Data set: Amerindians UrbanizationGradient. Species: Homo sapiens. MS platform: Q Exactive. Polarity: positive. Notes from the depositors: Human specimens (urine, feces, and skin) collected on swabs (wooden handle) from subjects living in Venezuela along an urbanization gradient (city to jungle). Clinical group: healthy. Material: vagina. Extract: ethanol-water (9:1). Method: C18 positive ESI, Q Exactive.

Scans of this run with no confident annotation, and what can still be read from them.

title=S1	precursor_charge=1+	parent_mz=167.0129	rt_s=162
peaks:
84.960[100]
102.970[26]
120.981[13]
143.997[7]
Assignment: Reads as inorganic or metal-containing ion.

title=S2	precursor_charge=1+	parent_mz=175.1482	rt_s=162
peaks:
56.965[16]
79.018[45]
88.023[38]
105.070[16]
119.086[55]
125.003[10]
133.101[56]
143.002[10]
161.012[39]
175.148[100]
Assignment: Ion formula C13H19+; adduct and structure open.

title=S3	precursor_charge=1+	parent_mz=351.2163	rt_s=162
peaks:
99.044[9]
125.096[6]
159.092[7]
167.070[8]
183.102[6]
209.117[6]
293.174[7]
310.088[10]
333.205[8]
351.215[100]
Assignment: Ion formula C20H31O5+; adduct and structure open. This scan alone may not settle the call.
Peak assignments: 351.215: C20H31O5+ precursor | 333.205: C20H29O4+ (H2O lost) | 293.174: C17H25O4+ (C3H6O lost) | 209.117: C12H17O3+ | 183.102: C10H15O3+ | 167.070: C9H11O3+ | 125.096: C8H13O+ | 99.044: C5H7O2+

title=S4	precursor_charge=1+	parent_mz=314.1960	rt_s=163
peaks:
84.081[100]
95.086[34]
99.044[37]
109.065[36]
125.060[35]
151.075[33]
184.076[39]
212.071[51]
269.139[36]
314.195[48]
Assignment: Losses from the precursor: C2H7N to 269.139. Fragments with one fitting formula: 125.060 C7H9O2+, 95.086 C7H11+, 84.081 C5H10N+. No confident formula. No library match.

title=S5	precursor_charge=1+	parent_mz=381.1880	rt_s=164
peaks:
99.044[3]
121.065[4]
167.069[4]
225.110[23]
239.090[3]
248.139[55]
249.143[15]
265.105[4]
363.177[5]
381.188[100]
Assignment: Likely formula C18H30O7 ([M+Na]+, ion C18H30NaO7+). This scan alone may not settle the call.
Peak assignments: 381.188: C18H30NaO7+ precursor | 363.177: C18H28NaO6+ (H2O lost) | 265.105: C12H18NaO5+ | 239.090: C10H16NaO5+ | 225.110: C10H18NaO4+ | 167.069: C7H12NaO3+ | 121.065: C8H9O+ | 99.044: C5H7O2+

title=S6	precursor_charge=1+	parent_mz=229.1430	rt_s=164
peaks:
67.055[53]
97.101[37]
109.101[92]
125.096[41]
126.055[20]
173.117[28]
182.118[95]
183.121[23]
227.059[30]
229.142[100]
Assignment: Likely formula C12H20O4 ([M+H]+, ion C12H21O4+).
Peak assignments: 229.142: C12H21O4+ precursor | 173.117: C9H17O3+ (C3H4O lost) | 125.096: C8H13O+ | 109.101: C8H13+ | 97.101: C7H13+ | 67.055: C5H7+
Structure candidates for C12H20O4 [M+H]+, most likely first: 19% 1,5-dioxacyclotetradecane-6,14-dione, O=C1CCCCCCCC(=O)OCCCO1 | 12% 2-methyl-1,4-dioxacyclotridecane-5,13-dione, CC1COC(=O)CCCCCCCC(=O)O1 | 69% other

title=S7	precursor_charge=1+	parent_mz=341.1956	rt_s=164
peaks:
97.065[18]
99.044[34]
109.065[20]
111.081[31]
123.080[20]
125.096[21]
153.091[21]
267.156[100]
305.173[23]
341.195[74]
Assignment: Ion formula C18H29O6+; adduct and structure open. This scan alone may not settle the call.
Peak assignments: 341.195: C18H29O6+ precursor | 153.091: C9H13O2+ | 125.096: C8H13O+ | 123.080: C8H11O+ | 111.081: C7H11O+ | 109.065: C7H9O+ | 99.044: C5H7O2+ | 97.065: C6H9O+

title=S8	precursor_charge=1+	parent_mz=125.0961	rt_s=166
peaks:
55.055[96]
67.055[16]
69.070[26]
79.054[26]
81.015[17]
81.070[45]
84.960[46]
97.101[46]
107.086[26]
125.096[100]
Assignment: Likely formula C8H12O ([M+H]+, ion C8H13O+).
Peak assignments: 125.096: C8H13O+ precursor | 107.086: C8H11+ (H2O lost) | 97.101: C7H13+ (CO lost) | 81.070: C6H9+ (C2H4O lost) | 79.054: C6H7+ (C2H6O lost) | 69.070: C5H9+ (C3H4O lost) | 67.055: C5H7+ (C3H6O lost) | 55.055: C4H7+ (C4H6O lost)

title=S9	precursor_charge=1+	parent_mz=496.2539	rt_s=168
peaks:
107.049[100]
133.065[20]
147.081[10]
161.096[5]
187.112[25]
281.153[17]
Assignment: Tentatively OCC1OC(OC(CCc2ccc(O)cc2)CC(O)CCc2ccc(O)cc2)C(O)C(O)C1O or a related isomer (C25H34O9, [M+NH4]+).
Peak assignments: 187.112: C13H15O+ | 161.096: C11H13O+ | 147.081: C10H11O+ | 133.065: C9H9O+ | 107.049: C7H7O+
Structure candidates for C25H34O9 [M+NH4]+, most likely first: 52% OCC1OC(OC(CCc2ccc(O)cc2)CC(O)CCc2ccc(O)cc2)C(O)C(O)C1O | 6% OCC1OC(OC(CCc2ccc(O)cc2)C(O)CCCc2ccc(O)cc2)C(O)C(O)C1O | 42% other

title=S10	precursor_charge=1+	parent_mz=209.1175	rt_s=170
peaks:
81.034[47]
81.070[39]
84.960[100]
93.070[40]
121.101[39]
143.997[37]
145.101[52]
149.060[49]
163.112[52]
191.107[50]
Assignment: Ion formula C12H17O3+; adduct and structure open.
Peak assignments: 191.107: C12H15O2+ (H2O lost) | 163.112: C11H15O+ (CH2O2 lost) | 149.060: C9H9O2+ (C3H8O lost) | 145.101: C11H13+ (CH2O2 + H2O lost) | 93.070: C7H9+ | 81.070: C6H9+ | 81.034: C5H5O+

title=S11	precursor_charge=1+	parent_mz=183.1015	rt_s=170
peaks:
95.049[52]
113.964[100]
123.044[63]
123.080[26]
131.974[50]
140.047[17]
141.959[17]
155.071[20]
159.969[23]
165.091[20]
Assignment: Likely formula C10H14O3 ([M+H]+, ion C10H15O3+).
Peak assignments: 165.091: C10H13O2+ (H2O lost) | 155.071: C8H11O3+ (C2H4 lost) | 140.047: C7H8O3+• | 123.080: C8H11O+ (C2H4O2 lost) | 123.044: C7H7O2+ (C3H8O lost) | 95.049: C6H7O+ (C4H8O2 lost)

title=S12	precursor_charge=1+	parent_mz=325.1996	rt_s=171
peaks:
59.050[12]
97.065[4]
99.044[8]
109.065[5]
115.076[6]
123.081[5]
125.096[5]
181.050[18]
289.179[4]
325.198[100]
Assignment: Losses from the precursor: 2 H2O to 289.179. Ranked ion formulas (unconfirmed): C18H29O5+ (score 0.84, explains 96%). Assuming C18H29O5+: peaks explained: 289.179 C18H25O3+, 181.050 C9H9O4+, 125.096 C8H13O+, 123.081 C8H11O+, 115.076 C6H11O2+, 109.065 C7H9O+, 99.044 C5H7O2+, 97.065 C6H9O+, 59.050 C3H7O+. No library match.

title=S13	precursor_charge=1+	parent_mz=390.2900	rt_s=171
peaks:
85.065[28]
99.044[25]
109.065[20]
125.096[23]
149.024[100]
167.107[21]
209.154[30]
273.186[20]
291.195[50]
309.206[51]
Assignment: Fragments with one fitting formula: 85.065 C5H9O+. No confident formula. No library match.

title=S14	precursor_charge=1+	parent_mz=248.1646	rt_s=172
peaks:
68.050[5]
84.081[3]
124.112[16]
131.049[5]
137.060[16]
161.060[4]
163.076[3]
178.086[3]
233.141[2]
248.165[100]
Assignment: Likely formula C15H21NO2 ([M+H]+, ion C15H22NO2+).
Peak assignments: 248.165: C15H22NO2+ precursor | 233.141: C14H19NO2+• | 178.086: C10H12NO2+ (C5H10 lost) | 163.076: C10H11O2+ (C5H11N lost) | 161.060: C10H9O2+ (C5H13N lost) | 137.060: C8H9O2+ | 131.049: C9H7O+ | 124.112: C8H14N+ | 84.081: C5H10N+ | 68.050: C4H6N+

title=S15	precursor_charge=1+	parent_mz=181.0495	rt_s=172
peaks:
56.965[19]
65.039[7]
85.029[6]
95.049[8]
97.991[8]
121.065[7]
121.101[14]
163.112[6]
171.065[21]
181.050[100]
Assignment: Ion formula C9H9O4+; adduct and structure open. This scan alone may not settle the call.

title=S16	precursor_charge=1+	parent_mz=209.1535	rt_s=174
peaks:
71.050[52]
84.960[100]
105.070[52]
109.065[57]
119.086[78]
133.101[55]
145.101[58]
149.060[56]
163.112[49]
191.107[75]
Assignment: Likely formula C13H20O2 ([M+H]+, ion C13H21O2+).
Peak assignments: 163.112: C11H15O+ (C2H6O lost) | 145.101: C11H13+ (C2H8O2 lost) | 133.101: C10H13+ (C3H8O2 lost) | 119.086: C9H11+ (C4H10O2 lost) | 109.065: C7H9O+ | 105.070: C8H9+ | 71.050: C4H7O+
Structure candidates for C13H20O2 [M+H]+, most likely first: 8% CC(=O)C=CC12OC1(C)CCCC2(C)C | 5% CC(=O)C=CC1C(C)=CC(O)CC1(C)C | 5% CC(=O)C=CC1C(C)=CCC(O)C1(C)C | 82% other

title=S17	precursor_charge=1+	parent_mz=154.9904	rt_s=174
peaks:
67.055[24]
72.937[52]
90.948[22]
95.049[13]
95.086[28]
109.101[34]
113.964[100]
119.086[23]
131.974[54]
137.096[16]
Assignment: Probably not a sample metabolite as such: iron adduct ion, FeC4H7N2O+.

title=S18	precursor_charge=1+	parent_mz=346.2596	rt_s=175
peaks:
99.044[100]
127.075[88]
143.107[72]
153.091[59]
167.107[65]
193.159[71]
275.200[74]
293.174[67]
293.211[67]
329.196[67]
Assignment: Likely formula C18H32O5 ([M+NH4]+, ion C18H36NO5+).
Peak assignments: 293.211: C18H29O3+ (2 H2O + NH3 lost) | 275.200: C18H27O2+ (H9NO3 lost) | 167.107: C10H15O2+ | 153.091: C9H13O2+ | 143.107: C8H15O2+ | 127.075: C7H11O2+ | 99.044: C5H7O2+

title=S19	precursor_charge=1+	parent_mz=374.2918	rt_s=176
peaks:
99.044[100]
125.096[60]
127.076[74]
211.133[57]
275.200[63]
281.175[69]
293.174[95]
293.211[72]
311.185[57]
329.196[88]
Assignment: No confident formula. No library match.

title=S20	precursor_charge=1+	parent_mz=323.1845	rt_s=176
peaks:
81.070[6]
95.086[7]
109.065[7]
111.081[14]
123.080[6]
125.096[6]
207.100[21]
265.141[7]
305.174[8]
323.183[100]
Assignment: Losses from the precursor: H2O to 305.174. Fragments with one fitting formula: 109.065 C7H9O+, 95.086 C7H11+, 81.070 C6H9+. Ranked ion formulas (unconfirmed): C16H28NaO5+ (score 0.10, explains 96%). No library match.

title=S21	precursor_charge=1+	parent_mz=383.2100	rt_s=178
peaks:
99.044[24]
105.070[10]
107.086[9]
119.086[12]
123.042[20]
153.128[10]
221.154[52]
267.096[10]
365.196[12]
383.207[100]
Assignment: Fragments with one fitting formula: 153.128 C10H17O+, 119.086 C9H11+, 107.086 C8H11+, 105.070 C8H9+. Ranked ion formulas (unconfirmed): C21H27N4O3+ (score 0.08, explains 91%). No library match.

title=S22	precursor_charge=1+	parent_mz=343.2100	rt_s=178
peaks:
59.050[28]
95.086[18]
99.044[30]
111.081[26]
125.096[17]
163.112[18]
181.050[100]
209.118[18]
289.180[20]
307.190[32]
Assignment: Likely formula C18H30O6 ([M+H]+, ion C18H31O6+).
Peak assignments: 307.190: C18H27O4+ (2 H2O lost) | 289.180: C18H25O3+ (3 H2O lost) | 209.118: C12H17O3+ | 181.050: C9H9O4+ | 163.112: C11H15O+ | 125.096: C8H13O+ | 111.081: C7H11O+ | 99.044: C5H7O2+ | 95.086: C7H11+ | 59.050: C3H7O+

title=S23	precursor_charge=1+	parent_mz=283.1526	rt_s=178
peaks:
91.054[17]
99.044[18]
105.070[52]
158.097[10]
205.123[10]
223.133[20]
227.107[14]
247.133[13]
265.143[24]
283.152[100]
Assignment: Losses from the precursor: H2O to 265.143. Ranked ion formulas (unconfirmed): C15H23O5+ (score 0.74, explains 87%). Assuming C15H23O5+: assigned ions: 265.143 C15H21O4+, 247.133 C15H19O3+, 223.133 C13H19O3+, 205.123 C13H17O2+, 105.070 C8H9+, 99.044 C5H7O2+, 91.054 C7H7+. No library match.

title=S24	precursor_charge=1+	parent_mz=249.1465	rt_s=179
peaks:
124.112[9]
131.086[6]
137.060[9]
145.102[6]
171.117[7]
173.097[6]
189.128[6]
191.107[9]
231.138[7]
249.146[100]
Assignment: Fragments with one fitting formula: 124.112 C8H14N+. No confident formula. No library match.

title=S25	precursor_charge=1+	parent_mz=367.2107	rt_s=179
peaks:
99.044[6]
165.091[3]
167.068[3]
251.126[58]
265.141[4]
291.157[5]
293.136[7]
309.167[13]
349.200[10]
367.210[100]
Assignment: Probably not a sample metabolite as such: magnesium adduct ion, MgC16H36O5Cl+.

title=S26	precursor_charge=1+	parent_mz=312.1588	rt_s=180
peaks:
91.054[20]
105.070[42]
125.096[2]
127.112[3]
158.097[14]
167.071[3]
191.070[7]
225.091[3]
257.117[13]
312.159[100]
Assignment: Ranked ion formulas (unconfirmed): C19H22NO3+ (score 0.80, explains 97%). The first would be C19H21NO3 as [M+H]+. Assuming C19H22NO3+: fragments: 257.117 C16H17O3+, 225.091 C15H13O2+, 191.070 C11H11O3+, 167.071 C9H11O3+, 158.097 C11H12N+, 127.112 C8H15O+, 125.096 C8H13O+, 105.070 C8H9+, 91.054 C7H7+. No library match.

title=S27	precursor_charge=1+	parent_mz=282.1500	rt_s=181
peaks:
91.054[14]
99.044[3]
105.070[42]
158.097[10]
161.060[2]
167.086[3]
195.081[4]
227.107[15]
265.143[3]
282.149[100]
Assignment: Tentative composition C18H20NO2+.
Peak assignments: 282.149: C18H20NO2+ precursor | 227.107: C15H15O2+ (C3H5N lost) | 195.081: C14H11O+ (C4H9NO lost) | 167.086: C13H11+ | 161.060: C10H9O2+ | 158.097: C11H12N+ | 105.070: C8H9+ | 99.044: C5H7O2+ | 91.054: C7H7+

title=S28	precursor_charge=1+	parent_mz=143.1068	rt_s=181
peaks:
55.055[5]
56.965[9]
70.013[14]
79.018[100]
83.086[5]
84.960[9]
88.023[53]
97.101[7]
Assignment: Likely formula C8H14O2 ([M+H]+, ion C8H15O2+). Some main peaks are unassigned, so the spectrum may be mixed.

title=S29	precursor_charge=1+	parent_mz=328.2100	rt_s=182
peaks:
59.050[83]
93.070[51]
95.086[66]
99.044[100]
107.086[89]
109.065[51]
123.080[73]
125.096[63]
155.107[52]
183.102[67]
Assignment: Fragments with one fitting formula: 109.065 C7H9O+, 107.086 C8H11+, 95.086 C7H11+, 93.070 C7H9+, 59.050 C3H7O+. Ranked ion formulas (unconfirmed): C17H30NO5+ (score 0.37, explains 96%). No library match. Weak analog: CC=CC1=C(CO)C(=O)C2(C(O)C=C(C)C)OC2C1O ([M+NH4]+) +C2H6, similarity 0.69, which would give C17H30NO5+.

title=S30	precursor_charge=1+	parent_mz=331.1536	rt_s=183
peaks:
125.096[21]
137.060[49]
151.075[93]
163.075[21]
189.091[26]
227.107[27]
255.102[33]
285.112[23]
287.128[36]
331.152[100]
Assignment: Losses from the precursor: C2H6O to 285.112. No confident formula. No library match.

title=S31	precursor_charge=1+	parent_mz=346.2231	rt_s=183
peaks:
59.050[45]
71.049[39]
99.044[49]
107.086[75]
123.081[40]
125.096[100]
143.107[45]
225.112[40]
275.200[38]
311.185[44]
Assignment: Likely formula C17H28O6 ([M+NH4]+, ion C17H32NO6+).
Peak assignments: 311.185: C17H27O5+ (H2O + NH3 lost) | 143.107: C8H15O2+ | 125.096: C8H13O+ | 123.081: C8H11O+ | 107.086: C8H11+ | 99.044: C5H7O2+ | 71.049: C4H7O+ | 59.050: C3H7O+

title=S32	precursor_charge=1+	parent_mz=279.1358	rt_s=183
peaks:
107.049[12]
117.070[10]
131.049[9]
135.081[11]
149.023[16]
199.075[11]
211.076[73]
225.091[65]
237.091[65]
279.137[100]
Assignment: Tentatively Oc1ccc2cc1Oc1ccc(cc1)CCC=CC=CC2 or a related isomer (C19H18O2, [M+H]+).
Peak assignments: 279.137: C19H19O2+ precursor | 237.091: C16H13O2+ (C3H6 lost) | 225.091: C15H13O2+ (C4H6 lost) | 211.076: C14H11O2+ (C5H8 lost) | 199.075: C13H11O2+ (C6H8 lost) | 135.081: C9H11O+ | 131.049: C9H7O+ | 117.070: C9H9+ | 107.049: C7H7O+
Structure candidates for C19H18O2 [M+H]+, most likely first: 41% Oc1ccc2cc1Oc1ccc(cc1)CCC=CC=CC2 | 3% Oc1ccc2cc1-c1cc(ccc1O)CCC=CC=CC2 | 56% other

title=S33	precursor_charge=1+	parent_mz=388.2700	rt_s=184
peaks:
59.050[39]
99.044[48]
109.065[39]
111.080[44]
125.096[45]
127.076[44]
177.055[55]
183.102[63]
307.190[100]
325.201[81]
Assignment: Ion formula C20H38NO6+; adduct and structure open. This scan alone may not settle the call.
Peak assignments: 325.201: C18H29O5+ (C2H9NO lost) | 307.190: C18H27O4+ (C2H11NO2 lost) | 183.102: C10H15O3+ | 177.055: C10H9O3+ | 127.076: C7H11O2+ | 125.096: C8H13O+ | 111.080: C7H11O+ | 109.065: C7H9O+ | 99.044: C5H7O2+ | 59.050: C3H7O+

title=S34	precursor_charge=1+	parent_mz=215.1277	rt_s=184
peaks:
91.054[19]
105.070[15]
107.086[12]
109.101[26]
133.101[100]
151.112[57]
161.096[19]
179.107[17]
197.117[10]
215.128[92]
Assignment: Tentatively the lipid FA 11:2;O2 (C11H18O4, [M+H]+).
Peak assignments: 215.128: C11H19O4+ precursor | 197.117: C11H17O3+ (H2O lost) | 179.107: C11H15O2+ (2 H2O lost) | 161.096: C11H13O+ (3 H2O lost) | 151.112: C10H15O+ (CH2O2 + H2O lost) | 133.101: C10H13+ (CH6O4 lost) | 109.101: C8H13+ | 107.086: C8H11+ | 105.070: C8H9+ | 91.054: C7H7+
